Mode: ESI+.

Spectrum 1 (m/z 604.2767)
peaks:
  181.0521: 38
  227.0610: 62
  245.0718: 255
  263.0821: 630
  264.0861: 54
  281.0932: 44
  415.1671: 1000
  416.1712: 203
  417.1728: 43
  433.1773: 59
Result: C30H39N5NaO7+; most likely C30H39N5O7 as [M+Na]+. No structure assigned. Another ion of the same compound would help confirm this. Confidence 0.72. Retention 3.6 min.

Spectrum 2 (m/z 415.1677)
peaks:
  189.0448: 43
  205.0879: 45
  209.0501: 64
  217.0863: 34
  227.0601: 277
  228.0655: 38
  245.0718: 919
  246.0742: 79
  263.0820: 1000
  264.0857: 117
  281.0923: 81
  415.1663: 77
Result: Candidate ion formulas, none certain: C22H27N2O4S+, score 0.24. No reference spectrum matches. Retention 3.5 min.

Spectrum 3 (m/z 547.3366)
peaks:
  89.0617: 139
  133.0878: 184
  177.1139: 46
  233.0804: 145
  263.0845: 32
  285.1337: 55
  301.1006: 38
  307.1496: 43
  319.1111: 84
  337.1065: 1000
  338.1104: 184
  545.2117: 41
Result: Ion formula C24H51O13+; adduct and structure open. Much of the strong signal is not assigned to this ion. Retention 3.3 min.

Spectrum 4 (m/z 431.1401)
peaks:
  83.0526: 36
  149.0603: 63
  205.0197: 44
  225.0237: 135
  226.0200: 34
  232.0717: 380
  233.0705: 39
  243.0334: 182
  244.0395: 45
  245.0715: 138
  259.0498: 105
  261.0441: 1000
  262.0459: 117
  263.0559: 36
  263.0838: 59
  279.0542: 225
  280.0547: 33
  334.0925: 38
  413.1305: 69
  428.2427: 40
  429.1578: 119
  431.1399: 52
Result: Reads as iron adduct ion (FeC18H31O8+). Confidence 0.68. Retention 3.6 min.

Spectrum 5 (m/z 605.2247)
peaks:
  149.0592: 8
  167.0736: 16
  233.1196: 7  # C14H17O3+
  249.1135: 62  # C14H17O4+
  250.1168: 28
  251.1237: 20  # C12H20NaO4+
  261.1137: 14  # C15H17O4+
  265.1084: 9  # C14H17O5+
  265.1412: 13
  289.1522: 8
  291.1199: 41
  292.1273: 14
  293.1383: 9
  295.1560: 16  # C16H23O5+
  320.1078: 10
  321.1319: 9
  329.1088: 9  # C11H21O11+
  337.1056: 40  # C18H18NaO5+
  365.1400: 87
  366.1401: 21
  367.1492: 8  # C20H24NaO5+
  415.1405: 8
  445.1873: 20
  477.1486: 7
  495.1567: 20
  496.1569: 8
  521.1969: 8
  590.2090: 16
  605.2239: 1000  # C28H38NaO13+ (precursor)
Result: C28H38NaO13+; most likely C28H38O13 as [M+Na]+. No structure assigned. A better scan would help confirm this. Confidence 0.84. Retention 3.1 min.

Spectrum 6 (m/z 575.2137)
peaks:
  151.0370: 22
  181.0508: 48  # C9H9O4+
  233.0838: 35  # C13H13O4+
  249.1145: 103  # C14H17O4+
  250.1216: 25
  251.1202: 33
  261.1097: 170
  262.1125: 30
  265.1397: 67  # C13H22NaO4+
  293.0953: 23
  307.1564: 31  # C17H23O5+
  315.1027: 34
  323.1520: 27  # C17H23O6+
  337.0573: 37
  337.1075: 480
  338.1107: 81
  365.1400: 544
  366.1400: 107
  367.1802: 23
  443.1702: 41
  575.2156: 1000  # C27H36NaO12+ (precursor)
Result: [M+Na]+ of C27H36O12; probably Lyoniside, COc1cc(C2c3c(cc(OC)c(O)c3OC)CC(CO)C2COC2OCC(O)C(O)C2O)cc(OC)c1O or a near isomer. A better scan would help confirm this. Confidence 0.71. Retention 3.3 min.
Structure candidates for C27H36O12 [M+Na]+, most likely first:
- 0.21 Lyoniside, COc1cc(C2c3c(cc(OC)c(O)c3OC)CC(CO)C2COC2OCC(O)C(O)C2O)cc(OC)c1O
- 0.04 COc1cc(C2c3c(cc(OC)c(OC4OCC(O)C(O)C4O)c3OC)CC(CO)C2CO)cc(OC)c1O
- 0.75 other

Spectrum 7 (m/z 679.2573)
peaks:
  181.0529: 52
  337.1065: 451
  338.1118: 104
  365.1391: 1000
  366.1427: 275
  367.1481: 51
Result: Ion formula probably C38H40NaO10+. Another ion of the same compound would help confirm this. Confidence 0.69. Retention 3.4 min.

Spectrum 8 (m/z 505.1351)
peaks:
  162.0290: 73
  181.0507: 146  # C9H9O4+
  245.0699: 139
  246.0805: 38
  247.0989: 36  # C14H15O4+
  249.1146: 49  # C14H17O4+
  251.1259: 42
  263.0778: 95  # C10H15O8+
  265.1386: 43
  267.1583: 147
  281.0984: 39
  291.0404: 35
  293.1395: 37
  301.0970: 124
  307.1528: 54
  319.1067: 197  # C13H19O9+
  320.1110: 44
  337.1050: 56
  505.1357: 1000  # C22H26NaO12+ (precursor)
Result: [M+Na]+ of C22H26O12; a weak lead is 4-Hydroxy-2-methoxyphenol 1-O-(6-O-syringoyl)glucoside, COc1cc(O)ccc1OC1OC(COC(=O)c2cc(OC)c(O)c(OC)c2)C(O)C(O)C1O or something close to it. Likely class: Tannins. A better scan would help confirm this. Confidence 0.51. Retention 3.3 min.
Structure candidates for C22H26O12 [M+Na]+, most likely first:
- 0.20 COc1cc(OC2OC(COC(=O)c3cc(OC)c(O)c(OC)c3)C(O)C(O)C2O)ccc1O
- 0.18 4-Hydroxy-2-methoxyphenol 1-O-(6-O-syringoyl)glucoside, COc1cc(O)ccc1OC1OC(COC(=O)c2cc(OC)c(O)c(OC)c2)C(O)C(O)C1O
- 0.62 other

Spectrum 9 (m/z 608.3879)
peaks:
  89.0605: 106  # C4H9O2+
  133.0870: 260  # C6H13O3+
  177.1135: 111  # C8H17O4+
  267.1581: 1000  # C15H23O4+
  268.1620: 103
  291.1229: 75  # C16H19O5+
  293.1368: 31
  337.1080: 47
  365.1407: 176
  366.1413: 49
  367.2106: 32
  591.3638: 56  # C26H55O14+ loss of NH3
Result: Tentatively HO-PEG13-OH, OCCOCCOCCOCCOCCOCCOCCOCCOCCOCCOCCOCCOCCO (C26H54O14, [M+NH4]+). Confidence 0.68. Retention 3.4 min.
Structure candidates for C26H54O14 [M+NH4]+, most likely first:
- 0.68 HO-PEG13-OH, OCCOCCOCCOCCOCCOCCOCCOCCOCCOCCOCCOCCOCCO
- 0.32 other

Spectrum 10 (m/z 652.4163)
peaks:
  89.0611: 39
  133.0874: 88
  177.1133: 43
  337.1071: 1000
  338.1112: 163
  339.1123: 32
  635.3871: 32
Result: Ion formula probably C28H62NO15+. Retention 3.5 min.

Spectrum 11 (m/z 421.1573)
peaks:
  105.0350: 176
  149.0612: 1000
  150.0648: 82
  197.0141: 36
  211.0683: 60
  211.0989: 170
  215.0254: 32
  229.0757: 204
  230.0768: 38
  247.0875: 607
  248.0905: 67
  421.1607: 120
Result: Candidate ion formulas, none certain: C15H25N4O10+, score 0.16. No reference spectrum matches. Retention 3.8 min.

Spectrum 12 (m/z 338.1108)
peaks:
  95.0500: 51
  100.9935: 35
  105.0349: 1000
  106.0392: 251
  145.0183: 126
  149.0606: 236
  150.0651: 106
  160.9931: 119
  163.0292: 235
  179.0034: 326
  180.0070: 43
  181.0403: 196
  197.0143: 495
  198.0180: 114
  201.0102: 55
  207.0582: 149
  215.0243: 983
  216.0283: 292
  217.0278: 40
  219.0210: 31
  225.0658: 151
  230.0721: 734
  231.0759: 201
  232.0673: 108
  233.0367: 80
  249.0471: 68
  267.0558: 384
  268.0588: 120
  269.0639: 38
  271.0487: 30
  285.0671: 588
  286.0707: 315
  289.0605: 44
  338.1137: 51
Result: Ion formula probably C18H18NaO5+. What was isolated is the M+1 isotope of that ion. Retention 3.7 min.

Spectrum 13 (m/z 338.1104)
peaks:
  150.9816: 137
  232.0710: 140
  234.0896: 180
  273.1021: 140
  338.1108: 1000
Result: Tentatively Diethylene glycol dibenzoate, O=C(OCCOCCOC(=O)c1ccccc1)c1ccccc1 (C18H18O5, [M+Na]+). What was isolated is the M+1 isotope of that ion. Confidence 0.64. Retention 3.2 min.

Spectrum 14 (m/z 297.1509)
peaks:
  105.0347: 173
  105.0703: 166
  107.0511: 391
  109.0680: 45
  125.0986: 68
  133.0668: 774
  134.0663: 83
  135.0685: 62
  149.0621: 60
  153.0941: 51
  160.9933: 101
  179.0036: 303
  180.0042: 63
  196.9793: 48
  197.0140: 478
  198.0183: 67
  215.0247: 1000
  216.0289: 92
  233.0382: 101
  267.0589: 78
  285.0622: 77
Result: Ion formula C19H21O3+; adduct and structure open. A better scan would help confirm this. Much of the strong signal is not assigned to this ion. Retention 3.7 min.

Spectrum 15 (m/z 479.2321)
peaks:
  107.0503: 1000  # C7H7O+
  108.0549: 89
  121.0659: 41  # C8H9O+
  131.0509: 43  # C9H7O+
  133.0666: 270  # C9H9O+
  134.0668: 33
  145.0644: 59  # C10H9O+
  147.0793: 136  # C10H11O+
  149.0608: 58  # C9H9O2+
  161.0975: 69  # C11H13O+
  173.0634: 75
  187.1134: 297  # C13H15O+
  188.1178: 62
  199.0774: 40
  233.0806: 51  # C13H13O4+
  267.1259: 30
  267.1585: 47  # C15H23O4+
  281.1544: 156  # C19H21O2+
  477.2676: 38
Result: C25H35O9+; most likely C25H34O9 as [M+H]+. No structure assigned. Confidence 0.99. Retention 3.6 min.
Structure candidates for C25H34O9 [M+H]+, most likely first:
- 0.23 OCC1OC(OC(CCc2ccc(O)cc2)CC(O)CCc2ccc(O)cc2)C(O)C(O)C1O
- 0.77 other

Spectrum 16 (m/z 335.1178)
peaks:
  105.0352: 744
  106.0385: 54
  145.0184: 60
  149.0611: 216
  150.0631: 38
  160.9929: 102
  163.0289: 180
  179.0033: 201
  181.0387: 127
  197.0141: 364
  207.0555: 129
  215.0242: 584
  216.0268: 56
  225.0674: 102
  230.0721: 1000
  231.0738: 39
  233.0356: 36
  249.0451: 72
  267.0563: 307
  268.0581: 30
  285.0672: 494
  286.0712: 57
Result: Precursor loses C5H8 to 267.0563. Candidate ion formulas, none certain: C15H19N4O3S+, score 0.43. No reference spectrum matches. Retention 3.7 min.

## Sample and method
Sample origin: Homo sapiens
Mass spectrometer: maXis
Preparation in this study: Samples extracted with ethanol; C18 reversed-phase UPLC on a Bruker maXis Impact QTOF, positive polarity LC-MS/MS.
Method: C18 RP-UPLC maXis Impact positive mode
Clinical group: healthy late preterm infant
Material: skin swab
